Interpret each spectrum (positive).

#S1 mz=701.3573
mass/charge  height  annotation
401.2092  999  C20H34O6P+
245.0941  418  C11H18O4P+
241.0629  246  C11H14O4P+
189.0314  179  C7H10O4P+
184.0736  37
301.1565  36
Best ion formula, uncertain: C35H59O10P2+. Elutes at 8.6 min.

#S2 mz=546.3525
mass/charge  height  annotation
146.9820  999  C2H5NaO4P+
487.2802  970  C23H45NaO7P+ (loss of C3H9N)
341.3053  661  C21H41O3+
546.3541  218  C26H54NNaO7P+ (precursor)
363.2874  31
Likely the lipid LPC 18:0 (C26H54NO7P, [M+Na]+). Elutes at 8.7 min.

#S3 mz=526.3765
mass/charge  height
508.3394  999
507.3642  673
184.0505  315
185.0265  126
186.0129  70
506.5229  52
Best ion formula, uncertain: C26H55NO7P+. The selected precursor is its M+2 isotope peak. Elutes at 9.0 min.

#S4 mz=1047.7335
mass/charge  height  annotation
524.3718  999
184.0735  835  C5H15NO4P+
104.1069  491  C5H14NO+
525.3748  163
506.3610  161
The ion is C52H109N2O14P2+. Likely class: Glycerophospholipids. Elutes at 9.1 min.

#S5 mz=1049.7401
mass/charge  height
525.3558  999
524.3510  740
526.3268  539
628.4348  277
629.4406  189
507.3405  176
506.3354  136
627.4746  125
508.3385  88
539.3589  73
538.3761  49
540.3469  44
The ion is C52H109N2O14P2+. The selected precursor is its M+2 isotope peak. Elutes at 9.1 min.

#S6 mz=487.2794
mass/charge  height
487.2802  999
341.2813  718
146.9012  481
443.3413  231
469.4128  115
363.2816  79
Best ion formula, uncertain: C23H45NaO7P+. A better scan would help confirm this. Elutes at 9.1 min.

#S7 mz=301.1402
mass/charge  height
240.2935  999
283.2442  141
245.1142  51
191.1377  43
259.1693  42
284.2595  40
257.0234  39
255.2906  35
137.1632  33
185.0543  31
The ion is C16H22NaO4+. Another ion of the same compound would help confirm this. Some main peaks are unassigned, so the spectrum may be mixed. Elutes at 9.2 min.

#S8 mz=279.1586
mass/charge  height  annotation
149.0234  999  C8H5O3+
[M+H]+ of C16H22O4; a weak lead is Dibutyl phthalate, CCCCOC(=O)c1ccccc1C(=O)OCCCC or something close to it. Likely class: Benzene and substituted derivatives. Elutes at 9.2 min.
Candidates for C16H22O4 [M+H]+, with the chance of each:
  Dibutyl phthalate, CCCCOC(=O)c1ccccc1C(=O)OCCCC, p=52%
  Diisobutyl phthalate, CC(C)COC(=O)c1ccccc1C(=O)OCC(C)C, p=7%
  MEHP, CCCCC(CC)COC(=O)c1ccccc1C(=O)O, p=5%
  not listed, p=36%

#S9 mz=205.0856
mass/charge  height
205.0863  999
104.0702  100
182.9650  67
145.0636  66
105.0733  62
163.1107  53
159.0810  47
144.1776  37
Best ion formula, uncertain: C12H13O3+. Elutes at 9.3 min.

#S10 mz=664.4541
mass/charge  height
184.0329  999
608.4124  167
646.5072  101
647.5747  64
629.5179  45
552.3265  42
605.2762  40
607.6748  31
Best ion formula, uncertain: C34H67NO9P+. A better scan would help confirm this. Elutes at 9.4 min.

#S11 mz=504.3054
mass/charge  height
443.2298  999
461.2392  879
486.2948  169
Best ion formula, uncertain: C23H48NNaO7P+. A better scan would help confirm this. Some main peaks are unassigned, so the spectrum may be mixed. Elutes at 9.4 min.

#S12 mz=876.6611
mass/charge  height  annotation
133.0860  999  C6H13O3+
177.1123  354  C8H17O4+
117.0910  159  C6H13O2+
97.1011  78  C7H13+
131.0704  62  C6H11O3+
221.1384  62  C10H21O5+
175.0966  52  C8H15O4+
111.1168  47  C8H15+
313.3103  42  C20H41O2+
Ion C44H94NO15+, likely [M+NH4]+ of C44H90O15; structure open. Likely class: Organooxygen compounds. Elutes at 9.4 min.
Candidates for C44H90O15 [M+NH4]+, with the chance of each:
  CCCCCCCCCCCCCCCCOCCOCCOCCOCCOCCOCCOCCOCCOCCOCCOCCOCCOCCOCCO, p=48%
  not listed, p=52%

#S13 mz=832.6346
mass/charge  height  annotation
133.0859  999  C6H13O3+
177.1122  364  C8H17O4+
117.0909  147  C6H13O2+
97.1010  83  C7H13+
131.0704  65  C6H11O3+
221.1385  63  C10H21O5+
184.0734  59
111.1168  57  C8H15+
175.0965  49  C8H15O4+
313.3105  46  C20H41O2+
[M+NH4]+ of C42H86O14; a weak lead is CCCCCCCCCCCCCCCCOCCOCCOCCOCCOCCOCCOCCOCCOCCOCCOCCOCCOCCO or something close to it. Likely class: Organooxygen compounds. Elutes at 9.5 min.
Candidates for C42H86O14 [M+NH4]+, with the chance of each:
  CCCCCCCCCCCCCCCCOCCOCCOCCOCCOCCOCCOCCOCCOCCOCCOCCOCCOCCO, p=56%
  not listed, p=44%

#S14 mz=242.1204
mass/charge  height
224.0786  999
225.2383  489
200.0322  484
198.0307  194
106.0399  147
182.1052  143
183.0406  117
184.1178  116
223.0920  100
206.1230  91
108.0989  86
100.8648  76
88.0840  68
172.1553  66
Best ion formula, uncertain: C12H20NO2S+. A better scan would help confirm this. Some main peaks are unassigned, so the spectrum may be mixed. Elutes at 9.6 min.

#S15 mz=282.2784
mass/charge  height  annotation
282.2794  999  C18H36NO+ (precursor)
247.2424  309  C18H31+ (loss of H2O + NH3)
265.2528  273  C18H33O+ (loss of NH3)
97.1010  110  C7H13+
114.0914  93  C6H12NO+
135.1170  86  C10H15+
149.1326  81  C11H17+
111.1169  80  C8H15+
128.1071  67  C7H14NO+
95.0854  65  C7H11+
142.1228  61  C8H16NO+
121.1013  59  C9H13+
109.1011  56  C8H13+
163.1484  54
Tentatively the lipid FA 18:1 amide (C18H35NO, [M+H]+). Elutes at 9.6 min.

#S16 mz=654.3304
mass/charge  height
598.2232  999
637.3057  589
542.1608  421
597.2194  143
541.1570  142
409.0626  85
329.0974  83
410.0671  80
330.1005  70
Best ion formula, uncertain: C33H54NO8P2+. The call may need more than this one scan. Some main peaks are unassigned, so the spectrum may be mixed. Elutes at 9.6 min.

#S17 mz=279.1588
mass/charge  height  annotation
149.0234  999  C8H5O3+
229.9246  39
Ion C16H23O4+, likely [M+H]+ of C16H22O4; structure open. Likely class: Benzene and substituted derivatives. Elutes at 9.6 min.
Candidates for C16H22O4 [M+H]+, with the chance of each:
  Dibutyl phthalate, CCCCOC(=O)c1ccccc1C(=O)OCCCC, p=30%
  Diisobutyl phthalate, CC(C)COC(=O)c1ccccc1C(=O)OCC(C)C, p=8%
  MEHP, CCCCC(CC)COC(=O)c1ccccc1C(=O)O, p=5%
  Octyl hydrogen phthalate, CCCCCCCCOC(=O)c1ccccc1C(=O)O, p=5%
  not listed, p=52%

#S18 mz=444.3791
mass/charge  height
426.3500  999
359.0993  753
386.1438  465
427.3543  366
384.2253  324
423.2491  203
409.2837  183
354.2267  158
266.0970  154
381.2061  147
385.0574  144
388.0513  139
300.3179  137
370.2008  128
Likely siloxane background ion. A better scan would help confirm this. Elutes at 9.7 min.

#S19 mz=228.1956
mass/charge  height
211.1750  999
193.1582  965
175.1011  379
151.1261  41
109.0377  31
The ion is C13H26NO2+. A better scan would help confirm this. Some main peaks are unassigned, so the spectrum may be mixed. Elutes at 9.7 min.

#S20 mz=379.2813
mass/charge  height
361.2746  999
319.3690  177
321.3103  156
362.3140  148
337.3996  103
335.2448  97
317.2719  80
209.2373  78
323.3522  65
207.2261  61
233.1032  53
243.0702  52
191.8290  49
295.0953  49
The ion is C21H40NaO4+. Another ion of the same compound would help confirm this. Elutes at 9.9 min.

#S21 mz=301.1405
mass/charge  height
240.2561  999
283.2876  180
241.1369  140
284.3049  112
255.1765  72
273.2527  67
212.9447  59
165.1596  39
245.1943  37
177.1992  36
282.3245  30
The ion is C16H22NaO4+. Another ion of the same compound would help confirm this. Some main peaks are unassigned, so the spectrum may be mixed. Elutes at 9.9 min.

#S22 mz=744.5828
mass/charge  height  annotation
133.0859  999  C6H13O3+
177.1122  350  C8H17O4+
117.0909  119  C6H13O2+
97.1010  76  C7H13+
561.4127  74
313.3101  57  C20H41O2+
221.1386  56  C10H21O5+
111.1167  55  C8H15+
131.0702  54  C6H11O3+
184.0735  46
685.4030  45
175.0962  35
[M+NH4]+ of C38H78O12; a weak lead is CCCCCCCCCCCCCCCCOCCOCCOCCOCCOCCOCCOCCOCCOCCOCCOCCO or something close to it. Likely class: Organooxygen compounds. Elutes at 9.9 min.
Candidates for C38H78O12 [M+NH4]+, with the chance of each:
  CCCCCCCCCCCCCCCCOCCOCCOCCOCCOCCOCCOCCOCCOCCOCCOCCO, p=62%
  not listed, p=38%

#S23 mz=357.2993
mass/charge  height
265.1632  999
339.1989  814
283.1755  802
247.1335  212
The ion is C21H41O4+. A better scan would help confirm this. Some main peaks are unassigned, so the spectrum may be mixed. Elutes at 10.0 min.

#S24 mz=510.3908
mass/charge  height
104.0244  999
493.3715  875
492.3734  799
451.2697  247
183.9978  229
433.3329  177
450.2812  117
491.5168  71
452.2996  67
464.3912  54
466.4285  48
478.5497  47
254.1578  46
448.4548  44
Best ion formula, uncertain: C26H57NO6P+. A better scan would help confirm this. Elutes at 10.0 min.

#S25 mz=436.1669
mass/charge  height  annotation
387.1147  999  C23H16FN2O3+ (loss of CH7NO)
419.1522  189
239.0991  186
237.0763  104
418.4241  89
386.2816  55
238.0803  52
417.4236  34
Best ion formula, uncertain: C24H23FN3O4+. A better scan would help confirm this. Elutes at 10.1 min.
Candidates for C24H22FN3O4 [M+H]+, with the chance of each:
  Exatecan, CCC1(O)C(=O)OCc2c1cc1n(c2=O)Cc2c-1nc1cc(F)c(C)c3c1c2C(N)CC3, p=18%
  not listed, p=82%

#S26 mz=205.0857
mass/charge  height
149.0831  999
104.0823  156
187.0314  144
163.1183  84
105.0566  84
Best ion formula, uncertain: C12H13O3+. A better scan would help confirm this. Some main peaks are unassigned, so the spectrum may be mixed. Elutes at 10.1 min.

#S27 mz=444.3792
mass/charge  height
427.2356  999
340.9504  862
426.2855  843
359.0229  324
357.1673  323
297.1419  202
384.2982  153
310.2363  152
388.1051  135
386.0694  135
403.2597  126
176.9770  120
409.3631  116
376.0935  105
Likely siloxane background ion. A better scan would help confirm this. Elutes at 10.3 min.

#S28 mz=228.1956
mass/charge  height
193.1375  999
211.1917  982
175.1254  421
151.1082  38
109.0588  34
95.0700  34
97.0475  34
Best ion formula, uncertain: C13H26NO2+. A better scan would help confirm this. Some main peaks are unassigned, so the spectrum may be mixed. Elutes at 10.3 min.

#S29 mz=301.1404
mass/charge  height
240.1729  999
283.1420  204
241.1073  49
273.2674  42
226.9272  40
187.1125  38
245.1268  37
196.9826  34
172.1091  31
The ion is C16H22NaO4+. Another ion of the same compound would help confirm this. Some main peaks are unassigned, so the spectrum may be mixed. Elutes at 10.3 min.

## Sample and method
Acquired on: LTQ Velos ETD
Method: LC-MS/MS lipidomics positive mode
Run type: pooled QC
Data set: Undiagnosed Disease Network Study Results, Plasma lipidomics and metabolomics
